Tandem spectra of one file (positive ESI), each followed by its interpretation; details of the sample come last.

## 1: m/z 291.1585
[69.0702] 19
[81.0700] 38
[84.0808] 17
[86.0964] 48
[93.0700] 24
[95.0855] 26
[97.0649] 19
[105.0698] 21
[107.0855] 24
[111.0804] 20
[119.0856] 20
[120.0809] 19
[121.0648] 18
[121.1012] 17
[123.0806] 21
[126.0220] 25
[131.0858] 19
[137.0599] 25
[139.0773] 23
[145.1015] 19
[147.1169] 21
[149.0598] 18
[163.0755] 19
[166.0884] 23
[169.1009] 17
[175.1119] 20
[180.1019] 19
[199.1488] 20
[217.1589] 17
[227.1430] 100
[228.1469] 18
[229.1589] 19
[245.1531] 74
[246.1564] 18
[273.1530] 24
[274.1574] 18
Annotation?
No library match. No confident formula. Mass differences fit CH2O2 to 245.1531, CH2O2 + H2O to 227.1430, C2H2O3 to 217.1589, C6H10O4 to 145.1015. Fragments with one fitting formula: 169.1009 C13H13+, 147.1169 C11H15+, 145.1015 C11H13+, 131.0858 C10H11+, 121.1012 C9H13+, 120.0809 C8H10N+, 119.0856 C9H11+, 107.0855 C8H11+, 105.0698 C8H9+, 95.0855 C7H11+, 93.0700 C7H9+, 86.0964 C5H12N+, 84.0808 C5H10N+, 81.0700 C6H9+, 69.0702 C5H9+. Eluted at 2.8 min.

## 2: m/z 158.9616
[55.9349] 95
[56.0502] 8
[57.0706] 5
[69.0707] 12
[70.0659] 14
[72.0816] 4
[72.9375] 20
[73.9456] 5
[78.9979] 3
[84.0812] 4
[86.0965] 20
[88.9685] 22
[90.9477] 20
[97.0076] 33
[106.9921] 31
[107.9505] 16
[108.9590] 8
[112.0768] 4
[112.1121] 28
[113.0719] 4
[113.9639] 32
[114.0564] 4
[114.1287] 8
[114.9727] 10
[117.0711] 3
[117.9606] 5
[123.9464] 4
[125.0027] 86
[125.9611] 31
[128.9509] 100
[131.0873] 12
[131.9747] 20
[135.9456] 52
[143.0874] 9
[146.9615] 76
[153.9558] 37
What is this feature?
Likely inorganic or metal-containing ion. Eluted at 2.8 min.

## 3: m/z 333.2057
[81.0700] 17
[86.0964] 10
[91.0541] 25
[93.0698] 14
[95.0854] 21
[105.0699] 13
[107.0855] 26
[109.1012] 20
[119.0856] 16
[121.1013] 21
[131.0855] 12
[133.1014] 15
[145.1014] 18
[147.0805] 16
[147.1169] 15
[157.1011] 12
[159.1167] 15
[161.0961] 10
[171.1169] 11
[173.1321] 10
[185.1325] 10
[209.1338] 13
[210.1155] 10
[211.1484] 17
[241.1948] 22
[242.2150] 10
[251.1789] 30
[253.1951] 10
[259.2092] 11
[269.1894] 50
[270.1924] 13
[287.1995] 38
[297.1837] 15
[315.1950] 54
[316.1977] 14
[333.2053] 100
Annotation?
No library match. No confident formula. Mass differences fit H2O to 315.1950, 2 H2O to 297.1837, CH2O2 to 287.1995, CH2O2 + H2O to 269.1894. Fragments with one fitting formula: 171.1169 C13H15+, 159.1167 C12H15+, 157.1011 C12H13+, 147.1169 C11H15+, 145.1014 C11H13+, 133.1014 C10H13+, 131.0855 C10H11+, 121.1013 C9H13+, 119.0856 C9H11+, 109.1012 C8H13+, 107.0855 C8H11+, 105.0699 C8H9+, 95.0854 C7H11+, 93.0698 C7H9+, 91.0541 C7H7+, 86.0964 C5H12N+, 81.0700 C6H9+. Eluted at 2.9 min.

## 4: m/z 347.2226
[81.0699] 33 "C6H9+"
[93.0698] 23 "C7H9+"
[95.0854] 26 "C7H11+"
[105.0698] 25 "C8H9+"
[107.0854] 44 "C8H11+"
[109.1012] 19 "C8H13+"
[119.0856] 25 "C9H11+"
[121.1012] 23 "C9H13+"
[131.0856] 26 "C10H11+"
[133.1013] 27 "C10H13+"
[145.1012] 42 "C11H13+"
[147.1169] 34 "C11H15+"
[157.1011] 24 "C12H13+"
[159.1167] 56 "C12H15+"
[161.1324] 27 "C12H17+"
[171.1167] 24 "C13H15+"
[173.1324] 24 "C13H17+"
[203.1067] 42 "C13H15O2+"
[209.1328] 19
[225.1276] 33
[243.1738] 20 "C17H23O+"
[251.1787] 22 "C19H23+ (C2H8O4 lost)"
[265.1986] 27
[267.1739] 29 "C19H23O+ (C2H8O3 lost)"
[283.1732] 87
[284.1766] 21
[285.1840] 34 "C19H25O2+ (C2H6O2 lost)"
[289.1786] 39 "C18H25O3+ (C3H6O lost)"
[311.1671] 20
[311.2049] 73
[313.1788] 32 "C20H25O3+ (CH6O lost)"
[329.1779] 51
[329.2163] 100
[330.2192] 28
[331.1898] 42 "C20H27O4+ (CH4 lost)"
[347.2271] 25
What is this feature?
Likely formula C21H30O4 ([M+H]+, ion C21H31O4+). Eluted at 2.9 min.

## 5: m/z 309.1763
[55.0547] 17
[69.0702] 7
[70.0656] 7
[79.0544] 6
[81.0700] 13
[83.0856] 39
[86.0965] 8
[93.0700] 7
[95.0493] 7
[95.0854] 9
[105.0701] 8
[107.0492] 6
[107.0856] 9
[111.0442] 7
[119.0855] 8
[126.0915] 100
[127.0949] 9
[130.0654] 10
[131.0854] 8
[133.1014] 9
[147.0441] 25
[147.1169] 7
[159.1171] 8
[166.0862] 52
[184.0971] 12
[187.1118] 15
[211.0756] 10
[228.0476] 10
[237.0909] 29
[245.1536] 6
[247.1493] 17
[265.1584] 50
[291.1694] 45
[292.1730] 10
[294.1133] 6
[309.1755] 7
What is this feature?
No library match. No confident formula. Fragments with one fitting formula: 130.0654 C9H8N+, 107.0856 C8H11+, 105.0701 C8H9+, 95.0854 C7H11+, 93.0700 C7H9+, 86.0965 C5H12N+, 83.0856 C6H11+, 81.0700 C6H9+, 79.0544 C6H7+, 70.0656 C4H8N+, 69.0702 C5H9+, 55.0547 C4H7+. Eluted at 2.8 min.

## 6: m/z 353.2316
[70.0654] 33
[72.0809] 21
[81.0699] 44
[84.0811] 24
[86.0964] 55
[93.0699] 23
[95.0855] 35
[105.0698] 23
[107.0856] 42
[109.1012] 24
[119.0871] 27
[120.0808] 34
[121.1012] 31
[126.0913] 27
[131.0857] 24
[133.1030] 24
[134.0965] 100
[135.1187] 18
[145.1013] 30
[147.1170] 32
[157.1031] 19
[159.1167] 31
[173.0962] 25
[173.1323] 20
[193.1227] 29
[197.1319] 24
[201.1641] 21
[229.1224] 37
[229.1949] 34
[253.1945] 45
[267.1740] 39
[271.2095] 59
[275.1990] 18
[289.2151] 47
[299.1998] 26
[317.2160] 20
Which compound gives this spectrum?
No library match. No confident formula. Mass differences fit 3 H2O to 299.1998, CH2O2 + H2O to 289.2151. Fragments with one fitting formula: 173.1323 C13H17+, 159.1167 C12H15+, 147.1170 C11H15+, 145.1013 C11H13+, 134.0965 C9H12N+, 131.0857 C10H11+, 121.1012 C9H13+, 120.0808 C8H10N+, 109.1012 C8H13+, 107.0856 C8H11+, 105.0698 C8H9+, 95.0855 C7H11+, 93.0699 C7H9+, 86.0964 C5H12N+, 84.0811 C5H10N+, 81.0699 C6H9+, 72.0809 C4H10N+, 70.0654 C4H8N+. Eluted at 2.8 min.

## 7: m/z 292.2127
[67.0546] 37 "C5H7+"
[69.0701] 61 "C5H9+"
[71.0494] 40 "C4H7O+"
[79.0542] 24 "C6H7+"
[81.0700] 65 "C6H9+"
[83.0856] 28 "C6H11+"
[86.0965] 35 "C5H12N+"
[91.0541] 21 "C7H7+"
[93.0698] 39 "C7H9+"
[95.0854] 48 "C7H11+"
[97.0646] 19 "C6H9O+"
[99.0440] 99 "C5H7O2+"
[105.0698] 40 "C8H9+"
[107.0491] 23 "C7H7O+"
[107.0855] 39 "C8H11+"
[109.1012] 28 "C8H13+"
[111.0804] 24 "C7H11O+"
[115.0392] 25 "C5H7O3+"
[117.0547] 41 "C5H9O3+"
[119.0856] 46 "C9H11+"
[120.0809] 100 "C8H10N+"
[121.1013] 28 "C9H13+"
[123.0805] 34 "C8H11O+"
[133.1014] 36 "C10H13+"
[135.1185] 22
[139.0754] 21 "C8H11O2+"
[145.1013] 21 "C11H13+"
[146.1196] 29
[147.1189] 27
[159.1169] 24 "C12H15+"
[161.1324] 23 "C12H17+"
[211.1130] 24
[221.1534] 37 "C14H21O2+ (H9NO3 lost)"
[239.1676] 19
[275.1692] 21
[275.2044] 55
Annotation?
Ion formula probably C14H30NO5+. This ion alone may not settle the call. Eluted at 2.9 min.

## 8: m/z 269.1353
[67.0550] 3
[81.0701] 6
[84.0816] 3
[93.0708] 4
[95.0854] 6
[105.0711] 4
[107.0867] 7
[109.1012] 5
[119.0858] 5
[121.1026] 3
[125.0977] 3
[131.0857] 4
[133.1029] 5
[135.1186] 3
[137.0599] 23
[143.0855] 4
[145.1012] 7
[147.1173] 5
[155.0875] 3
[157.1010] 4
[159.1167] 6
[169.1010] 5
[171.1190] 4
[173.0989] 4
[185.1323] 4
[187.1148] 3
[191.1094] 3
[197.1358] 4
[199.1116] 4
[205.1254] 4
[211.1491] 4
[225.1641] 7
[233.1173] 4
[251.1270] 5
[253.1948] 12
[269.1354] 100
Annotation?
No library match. No confident formula. Fragments with one fitting formula: 169.1010 C13H13+, 159.1167 C12H15+, 157.1010 C12H13+, 145.1012 C11H13+, 143.0855 C11H11+, 131.0857 C10H11+, 119.0858 C9H11+, 109.1012 C8H13+, 107.0867 C8H11+, 95.0854 C7H11+, 93.0708 C7H9+, 81.0701 C6H9+, 67.0550 C5H7+. Eluted at 2.9 min.

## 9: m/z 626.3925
[70.0654] 63 "C4H8N+"
[72.0810] 21 "C4H10N+"
[84.0451] 4 "C4H6NO+"
[84.0816] 4 "C5H10N+"
[86.0965] 70 "C5H12N+"
[87.1006] 4
[104.0538] 5
[110.0715] 6 "C5H8N3+"
[120.0808] 20 "C8H10N+"
[127.0868] 6 "C6H11N2O+"
[129.1039] 5
[136.0760] 11 "C8H10NO+"
[143.1199] 4
[155.0816] 29 "C7H11N2O2+"
[159.0939] 4
[180.1018] 10 "C10H14NO2+"
[184.1106] 5
[199.1809] 7 "C11H23N2O+"
[200.1401] 5 "C9H18N3O2+"
[212.1031] 100 "C9H14N3O3+"
[213.1058] 11
[215.1385] 6 "C10H19N2O3+"
[227.1791] 4 "C17H23+"
[228.1339] 8 "C10H18N3O3+"
[229.1545] 9 "C11H21N2O3+"
[243.0912] 4 "C17H11N2+"
[297.1912] 49
[298.1953] 9
[325.1867] 38
[326.1919] 8
[410.2764] 14
[411.2861] 5 "C22H39N2O5+"
[438.2707] 17 "C21H36N5O5+"
[439.2755] 6
[551.3562] 6 "C27H47N6O6+ (C2H5NO2 lost)"
[626.3900] 9 "precursor"
Identity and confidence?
Tentatively CCC(C)C(NC(=O)CNC(=O)C(CC(C)C)NC(=O)C1CCCN1)C(=O)NC(C(=O)NCC(=O)NCC(=O)O)C(C)CC or a related isomer (C29H51N7O8, [M+H]+). Class: Polypeptides. Eluted at 2.8 min.

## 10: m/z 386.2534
[70.0654] 14
[72.0810] 12
[81.0700] 8 "C6H9+"
[86.0964] 47
[93.0698] 9 "C7H9+"
[95.0855] 8 "C7H11+"
[105.0699] 10 "C8H9+"
[107.0855] 12 "C8H11+"
[119.0858] 8 "C9H11+"
[120.0810] 11
[121.1012] 10 "C9H13+"
[126.0236] 16
[131.0856] 8 "C10H11+"
[132.1021] 8
[133.1015] 10 "C10H13+"
[134.0966] 13
[145.1015] 10 "C11H13+"
[147.0808] 11 "C10H11O+"
[161.0961] 13 "C11H13O+"
[165.0910] 43 "C10H13O2+"
[180.1019] 100 "C10H14NO2+"
[181.1056] 17
[195.1174] 8 "C15H15+"
[209.1197] 10 "C15H15N+•"
[251.1792] 36 "C19H23+"
[261.1387] 8
[263.1641] 9
[269.1894] 24 "C19H25O+"
[275.1633] 19 "C17H23O3+"
[287.1992] 24 "C19H27O2+ (CH9NO4 lost)"
[297.1841] 26 "C20H25O2+ (H11NO4 lost)"
[315.1947] 33 "C20H27O3+ (H9NO3 lost)"
[316.1904] 77 "C19H26NO3+ (CH10O3 lost)"
[317.1948] 17
[333.2054] 20 "C20H29O4+ (2 H2O + NH3 lost)"
[358.2011] 14
What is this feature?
Ion formula probably C20H36NO6+. Eluted at 2.9 min.

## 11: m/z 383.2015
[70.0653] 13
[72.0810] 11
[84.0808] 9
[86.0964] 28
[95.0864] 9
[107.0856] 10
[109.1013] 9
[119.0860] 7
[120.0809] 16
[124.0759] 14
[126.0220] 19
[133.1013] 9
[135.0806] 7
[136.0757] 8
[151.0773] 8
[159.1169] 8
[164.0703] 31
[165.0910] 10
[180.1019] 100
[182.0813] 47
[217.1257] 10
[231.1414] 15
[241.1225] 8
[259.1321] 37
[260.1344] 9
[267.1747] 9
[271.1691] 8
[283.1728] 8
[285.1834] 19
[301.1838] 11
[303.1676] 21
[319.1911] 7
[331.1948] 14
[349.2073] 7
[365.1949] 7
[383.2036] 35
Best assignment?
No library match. No confident formula. Fragments with one fitting formula: 159.1169 C12H15+, 133.1013 C10H13+, 120.0809 C8H10N+, 119.0860 C9H11+, 109.1013 C8H13+, 107.0856 C8H11+, 95.0864 C7H11+, 86.0964 C5H12N+, 84.0808 C5H10N+, 72.0810 C4H10N+, 70.0653 C4H8N+. Eluted at 2.9 min.

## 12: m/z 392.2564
[57.0703] 5 "C4H9+"
[69.0701] 4
[70.0654] 9 "C4H8N+"
[71.0858] 7 "C5H11+"
[72.0810] 5 "C4H10N+"
[74.0608] 2
[81.0701] 4
[84.0809] 3
[86.0965] 100 "C5H12N+"
[87.1007] 6
[93.0709] 2
[95.0855] 4
[105.0708] 2
[107.0855] 3
[109.1024] 2
[110.0714] 5 "C5H8N3+"
[120.0809] 20 "C8H10N+"
[121.1028] 4
[126.0221] 8
[133.1016] 3
[149.0234] 37 "C8H5O3+"
[150.0266] 7
[159.0937] 3
[166.0885] 4
[167.0339] 4 "C8H7O4+"
[180.1019] 8 "C10H14NO2+"
[182.0587] 2
[199.1806] 32 "C11H23N2O+"
[200.1842] 5
[227.1753] 9 "C12H23N2O2+"
[233.1652] 7 "C14H21N2O+"
[249.1845] 6 "C16H25O2+"
[261.1602] 3
[279.1693] 4 "C15H23N2O3+"
[303.1686] 2
[374.2018] 4
Best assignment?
Tentatively Leu-Phe-Ile, CCC(C)C(NC(=O)C(Cc1ccccc1)NC(=O)C(N)CC(C)C)C(=O)O or a related isomer (C21H33N3O4, [M+H]+). This scan alone may not settle the call. Eluted at 2.8 min.
Chance of each structure for C21H33N3O4 [M+H]+: Ile-Phe-Ile, CCC(C)C(N)C(=O)NC(Cc1ccccc1)C(=O)NC(C(=O)O)C(C)CC (0.08); Leu-Phe-Ile, CCC(C)C(NC(=O)C(Cc1ccccc1)NC(=O)C(N)CC(C)C)C(=O)O (0.06); Leu-Phe-Leu, CC(C)CC(N)C(=O)NC(Cc1ccccc1)C(=O)NC(CC(C)C)C(=O)O (0.04); other (0.82)

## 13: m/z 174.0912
[55.0550] 1
[56.9654] 1
[60.0563] 1
[67.0551] 1
[69.0702] 2 "C5H9+"
[70.0659] 1
[81.0706] 1
[86.0971] 1
[91.0541] 3 "C7H7+ (C4H5NO lost)"
[95.0862] 1
[97.0652] 1
[105.0701] 2 "C8H9+ (C3H3NO lost)"
[109.1021] 1
[113.0719] 1
[117.0390] 1
[118.0666] 2
[119.0855] 2 "C9H11+ (C2HNO lost)"
[122.0204] 1
[129.0714] 2
[130.0653] 5 "C9H8N+ (C2H4O lost)"
[131.0854] 2 "C10H11+ (HNCO lost)"
[133.1029] 1
[143.0542] 3
[145.0541] 2
[146.0602] 44 "C9H8NO+ (C2H4 lost)"
[147.0655] 5
[147.0819] 1
[147.1188] 2
[150.0160] 1
[152.0614] 2
[157.1011] 6
[161.0658] 1
[174.0914] 100 "precursor"
Best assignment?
Likely formula C11H11NO ([M+H]+, ion C11H12NO+). Eluted at 2.9 min.

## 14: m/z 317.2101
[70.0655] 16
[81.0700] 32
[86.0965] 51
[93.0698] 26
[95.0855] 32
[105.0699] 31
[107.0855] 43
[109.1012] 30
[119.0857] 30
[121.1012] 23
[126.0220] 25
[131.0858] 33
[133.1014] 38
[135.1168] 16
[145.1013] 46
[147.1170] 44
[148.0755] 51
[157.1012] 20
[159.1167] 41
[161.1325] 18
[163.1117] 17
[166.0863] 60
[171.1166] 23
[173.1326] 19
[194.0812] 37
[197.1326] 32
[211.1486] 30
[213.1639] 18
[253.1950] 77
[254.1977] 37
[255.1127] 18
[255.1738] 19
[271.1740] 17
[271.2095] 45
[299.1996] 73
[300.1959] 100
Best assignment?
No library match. No confident formula. Mass differences fit H2O to 299.1996, CH2O2 + H2O to 253.1950. Fragments with one fitting formula: 173.1326 C13H17+, 171.1166 C13H15+, 161.1325 C12H17+, 159.1167 C12H15+, 157.1012 C12H13+, 147.1170 C11H15+, 145.1013 C11H13+, 135.1168 C10H15+, 133.1014 C10H13+, 131.0858 C10H11+, 121.1012 C9H13+, 119.0857 C9H11+, 109.1012 C8H13+, 107.0855 C8H11+, 105.0699 C8H9+, 95.0855 C7H11+, 93.0698 C7H9+, 86.0965 C5H12N+, 81.0700 C6H9+, 70.0655 C4H8N+. Eluted at 2.8 min.

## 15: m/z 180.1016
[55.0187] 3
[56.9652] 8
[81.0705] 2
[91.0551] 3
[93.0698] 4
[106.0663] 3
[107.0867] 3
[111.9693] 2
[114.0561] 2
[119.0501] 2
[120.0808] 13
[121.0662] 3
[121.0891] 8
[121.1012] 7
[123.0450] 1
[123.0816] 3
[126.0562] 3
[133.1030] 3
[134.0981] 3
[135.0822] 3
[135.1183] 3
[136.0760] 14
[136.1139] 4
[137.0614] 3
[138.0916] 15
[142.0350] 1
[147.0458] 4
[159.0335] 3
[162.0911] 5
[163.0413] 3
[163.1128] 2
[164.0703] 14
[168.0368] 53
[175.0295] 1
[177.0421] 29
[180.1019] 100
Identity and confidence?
Composition C10H14NO2+; not identified further. Eluted at 2.8 min.

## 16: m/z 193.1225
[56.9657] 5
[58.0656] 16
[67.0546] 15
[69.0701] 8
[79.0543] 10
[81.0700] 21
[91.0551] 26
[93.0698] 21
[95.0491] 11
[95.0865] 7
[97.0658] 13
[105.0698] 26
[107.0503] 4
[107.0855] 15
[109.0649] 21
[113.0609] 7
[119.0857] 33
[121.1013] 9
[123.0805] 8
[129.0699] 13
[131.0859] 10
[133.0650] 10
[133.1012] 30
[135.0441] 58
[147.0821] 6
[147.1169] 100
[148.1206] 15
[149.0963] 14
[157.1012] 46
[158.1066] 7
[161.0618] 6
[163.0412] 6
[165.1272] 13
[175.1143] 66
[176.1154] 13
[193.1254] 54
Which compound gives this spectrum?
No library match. No confident formula. Mass differences fit CO to 165.1272, 2 H2O to 157.1012, CH2O2 to 147.1169, C2H4O2 to 133.1012. Fragments with one fitting formula: 147.1169 C11H15+, 133.1012 C10H13+, 131.0859 C10H11+, 121.1013 C9H13+, 119.0857 C9H11+, 113.0609 C6H9O2+, 107.0855 C8H11+, 105.0698 C8H9+, 97.0658 C6H9O+, 95.0865 C7H11+, 93.0698 C7H9+, 91.0551 C7H7+, 81.0700 C6H9+, 79.0543 C6H7+, 69.0701 C5H9+, 67.0546 C5H7+, 58.0656 C3H8N+. Eluted at 2.9 min.

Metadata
Source: Mus musculus
Instrument: Q-Exactive
Study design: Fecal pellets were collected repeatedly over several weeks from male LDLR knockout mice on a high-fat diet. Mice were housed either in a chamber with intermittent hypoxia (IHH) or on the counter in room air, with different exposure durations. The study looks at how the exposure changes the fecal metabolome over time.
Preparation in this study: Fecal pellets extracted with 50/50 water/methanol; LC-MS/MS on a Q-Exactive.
This injection: dose: 4 weeks; medium: high-fat diet; time: collection 5; extract: 50/50 water/methanol; latitude and longitude as deposited: 32.84 N, 117.26 W; setting: In chamber; material: feces; treatment: intermittent hypoxia (IHH); genotype: LDLR knockout; cage: 9
Title: Mouse Fecal Metabolites
MassIVE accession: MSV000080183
